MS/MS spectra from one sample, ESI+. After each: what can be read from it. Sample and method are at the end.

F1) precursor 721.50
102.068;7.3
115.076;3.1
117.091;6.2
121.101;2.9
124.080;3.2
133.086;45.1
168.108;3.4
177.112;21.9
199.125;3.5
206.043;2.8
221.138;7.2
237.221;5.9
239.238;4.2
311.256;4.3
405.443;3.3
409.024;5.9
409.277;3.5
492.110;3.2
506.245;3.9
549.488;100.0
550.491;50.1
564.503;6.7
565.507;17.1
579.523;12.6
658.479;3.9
By mass alone: 133.086 C6H13O3+, 117.091 C6H13O2+. Often a marker: 133.086 (polyethylene glycol unit); isomers are possible. No formula scored well. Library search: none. Elutes at 14.4 min.

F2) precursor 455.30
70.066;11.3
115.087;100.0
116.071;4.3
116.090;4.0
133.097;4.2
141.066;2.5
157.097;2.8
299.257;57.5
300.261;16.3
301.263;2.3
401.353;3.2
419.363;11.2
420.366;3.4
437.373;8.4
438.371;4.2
By mass alone: 115.087 C5H11N2O+, 70.066 C4H8N+. No formula scored well. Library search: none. Elutes at 14.5 min.

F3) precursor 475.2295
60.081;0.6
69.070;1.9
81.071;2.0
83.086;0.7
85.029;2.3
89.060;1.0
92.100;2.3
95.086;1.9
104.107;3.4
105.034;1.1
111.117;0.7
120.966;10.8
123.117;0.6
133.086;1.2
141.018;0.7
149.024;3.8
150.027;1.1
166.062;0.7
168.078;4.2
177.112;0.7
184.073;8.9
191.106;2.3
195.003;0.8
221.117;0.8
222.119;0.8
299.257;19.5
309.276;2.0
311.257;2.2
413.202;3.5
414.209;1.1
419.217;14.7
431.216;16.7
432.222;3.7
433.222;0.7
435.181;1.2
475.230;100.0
By mass alone: 133.086 C6H13O3+, 104.107 C5H14NO+, 95.086 C7H11+, 89.060 C4H9O2+, 85.029 C4H5O2+, 81.071 C6H9+, 69.070 C5H9+. Often a marker: 104.107 (choline); isomers are possible. No formula scored well. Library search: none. Elutes at 14.5 min.

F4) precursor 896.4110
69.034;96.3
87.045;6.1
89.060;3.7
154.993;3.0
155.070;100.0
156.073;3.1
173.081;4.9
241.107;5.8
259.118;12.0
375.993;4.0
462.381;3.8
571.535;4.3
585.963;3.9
By mass alone: 87.045 C4H7O2+, 69.034 C4H5O+. No formula scored well. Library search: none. Elutes at 14.5 min.

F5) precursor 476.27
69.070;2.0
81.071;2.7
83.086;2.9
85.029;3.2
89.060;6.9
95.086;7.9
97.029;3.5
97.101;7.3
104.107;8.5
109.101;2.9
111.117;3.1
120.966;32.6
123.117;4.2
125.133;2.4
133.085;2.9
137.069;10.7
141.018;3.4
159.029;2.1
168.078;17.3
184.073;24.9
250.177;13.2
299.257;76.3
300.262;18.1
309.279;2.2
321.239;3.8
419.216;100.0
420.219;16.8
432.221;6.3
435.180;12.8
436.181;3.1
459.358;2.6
By mass alone: 104.107 C5H14NO+, 97.101 C7H13+, 95.086 C7H11+, 89.060 C4H9O2+. No formula scored well. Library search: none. Elutes at 14.5 min.

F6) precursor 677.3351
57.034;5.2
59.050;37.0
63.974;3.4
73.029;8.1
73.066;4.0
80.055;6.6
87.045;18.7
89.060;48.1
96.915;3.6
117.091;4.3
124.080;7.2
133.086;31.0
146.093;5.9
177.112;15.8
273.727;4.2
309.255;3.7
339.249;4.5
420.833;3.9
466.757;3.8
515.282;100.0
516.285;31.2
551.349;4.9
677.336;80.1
By mass alone: 146.093 C5H12N3O2+, 89.060 C4H9O2+, 87.045 C4H7O2+, 73.029 C3H5O2+, 59.050 C3H7O+. Often a marker: 89.060 (polyethylene glycol unit); isomers are possible. No formula scored well. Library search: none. Elutes at 14.5 min.

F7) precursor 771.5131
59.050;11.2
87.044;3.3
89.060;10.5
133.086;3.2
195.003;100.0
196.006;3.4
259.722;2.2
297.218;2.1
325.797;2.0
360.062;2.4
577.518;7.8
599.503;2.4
By mass alone: 89.060 C4H9O2+, 59.050 C3H7O+. No formula scored well. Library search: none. Elutes at 14.5 min.

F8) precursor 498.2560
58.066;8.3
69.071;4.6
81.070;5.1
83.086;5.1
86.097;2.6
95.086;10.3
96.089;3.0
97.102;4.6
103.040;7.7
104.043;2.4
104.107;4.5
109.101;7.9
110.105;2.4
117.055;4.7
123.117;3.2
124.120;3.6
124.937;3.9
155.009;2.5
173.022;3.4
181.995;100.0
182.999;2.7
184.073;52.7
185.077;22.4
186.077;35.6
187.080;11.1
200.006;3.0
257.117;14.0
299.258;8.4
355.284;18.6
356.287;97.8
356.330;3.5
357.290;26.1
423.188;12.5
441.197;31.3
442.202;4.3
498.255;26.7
By mass alone: 109.101 C8H13+, 103.040 C4H7O3+, 95.086 C7H11+, 83.086 C6H11+, 81.070 C6H9+. No formula scored well. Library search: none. Elutes at 14.6 min.

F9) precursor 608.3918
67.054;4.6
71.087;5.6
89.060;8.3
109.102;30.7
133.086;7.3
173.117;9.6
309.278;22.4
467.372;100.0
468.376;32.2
By mass alone: 133.086 C6H13O3+, 109.102 C8H13+, 89.060 C4H9O2+. No formula scored well. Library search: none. Elutes at 14.6 min.

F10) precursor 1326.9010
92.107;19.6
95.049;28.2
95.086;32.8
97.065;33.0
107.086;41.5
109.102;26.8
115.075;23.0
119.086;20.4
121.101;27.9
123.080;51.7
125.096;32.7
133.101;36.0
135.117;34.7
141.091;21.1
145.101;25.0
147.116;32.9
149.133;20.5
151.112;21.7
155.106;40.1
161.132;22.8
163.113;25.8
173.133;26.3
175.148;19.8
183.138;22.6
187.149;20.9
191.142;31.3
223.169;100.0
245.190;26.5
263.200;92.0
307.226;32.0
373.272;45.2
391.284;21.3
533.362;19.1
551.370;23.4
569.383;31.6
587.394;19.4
By mass alone: 173.133 C13H17+, 163.113 C11H15O+, 151.112 C10H15O+, 149.133 C11H17+, 141.091 C8H13O2+, 135.117 C10H15+, 133.101 C10H13+, 125.096 C8H13O+, 123.080 C8H11O+, 121.101 C9H13+, 119.086 C9H11+, 115.075 C6H11O2+, 109.102 C8H13+, 107.086 C8H11+, 97.065 C6H9O+, 95.086 C7H11+, 95.049 C6H7O+. No formula scored well. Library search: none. Elutes at 14.6 min.

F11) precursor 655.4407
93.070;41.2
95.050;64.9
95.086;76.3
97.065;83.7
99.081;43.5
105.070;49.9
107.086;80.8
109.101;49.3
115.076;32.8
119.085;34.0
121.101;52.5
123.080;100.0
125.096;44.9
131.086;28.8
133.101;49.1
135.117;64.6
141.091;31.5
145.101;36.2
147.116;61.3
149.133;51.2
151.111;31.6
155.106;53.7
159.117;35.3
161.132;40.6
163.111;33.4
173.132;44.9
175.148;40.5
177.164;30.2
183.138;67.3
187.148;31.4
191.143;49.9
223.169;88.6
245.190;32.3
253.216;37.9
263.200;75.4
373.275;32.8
By mass alone: 173.132 C13H17+, 149.133 C11H17+, 145.101 C11H13+, 135.117 C10H15+, 133.101 C10H13+, 131.086 C10H11+, 123.080 C8H11O+, 121.101 C9H13+, 119.085 C9H11+, 115.076 C6H11O2+, 109.101 C8H13+, 107.086 C8H11+, 105.070 C8H9+, 99.081 C6H11O+, 97.065 C6H9O+, 95.086 C7H11+, 95.050 C6H7O+, 93.070 C7H9+. No formula scored well. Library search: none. Elutes at 14.6 min.

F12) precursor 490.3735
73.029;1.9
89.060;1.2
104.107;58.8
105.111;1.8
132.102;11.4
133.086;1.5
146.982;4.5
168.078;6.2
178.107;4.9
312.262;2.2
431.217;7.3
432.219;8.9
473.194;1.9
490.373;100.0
By mass alone: 104.107 C5H14NO+. Often a marker: 104.107 (choline); isomers are possible. No formula scored well. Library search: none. Elutes at 14.6 min.

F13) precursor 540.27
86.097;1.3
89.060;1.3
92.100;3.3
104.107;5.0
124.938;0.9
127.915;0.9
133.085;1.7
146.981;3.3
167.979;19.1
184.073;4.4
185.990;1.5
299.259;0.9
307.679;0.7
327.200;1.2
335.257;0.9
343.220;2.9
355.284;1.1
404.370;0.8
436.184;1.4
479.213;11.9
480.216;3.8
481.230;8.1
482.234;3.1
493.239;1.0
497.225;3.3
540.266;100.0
By mass alone: 104.107 C5H14NO+, 89.060 C4H9O2+, 86.097 C5H12N+. Often a marker: 104.107 (choline); isomers are possible. No formula scored well. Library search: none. Elutes at 14.6 min.

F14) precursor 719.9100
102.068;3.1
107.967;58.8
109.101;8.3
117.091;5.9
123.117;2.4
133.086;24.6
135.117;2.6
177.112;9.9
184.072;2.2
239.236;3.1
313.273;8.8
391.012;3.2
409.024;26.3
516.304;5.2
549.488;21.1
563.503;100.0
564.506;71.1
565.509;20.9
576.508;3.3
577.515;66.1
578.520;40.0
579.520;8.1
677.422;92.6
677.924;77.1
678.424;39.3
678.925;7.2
By mass alone: 117.091 C6H13O2+, 109.101 C8H13+. No formula scored well. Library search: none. Elutes at 14.6 min.

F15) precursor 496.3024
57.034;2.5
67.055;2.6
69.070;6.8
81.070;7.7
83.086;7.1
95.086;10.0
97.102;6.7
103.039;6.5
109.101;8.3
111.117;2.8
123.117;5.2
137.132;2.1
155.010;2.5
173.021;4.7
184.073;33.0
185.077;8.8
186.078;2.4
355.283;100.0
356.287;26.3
By mass alone: 123.117 C9H15+, 109.101 C8H13+, 103.039 C4H7O3+, 97.102 C7H13+, 95.086 C7H11+, 83.086 C6H11+, 81.070 C6H9+, 69.070 C5H9+. No formula scored well. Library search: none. Elutes at 14.7 min.

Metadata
Source: Theonella swinhoei
MS platform: Q Exactive
Preparation in this study: Sponge extracts analysed by LC-MS on a Q Exactive; extraction phases and collision energy settings varied between runs.
This injection: material: sponge tissue
Project: Theonella swinhoei (white chemotype)
MassIVE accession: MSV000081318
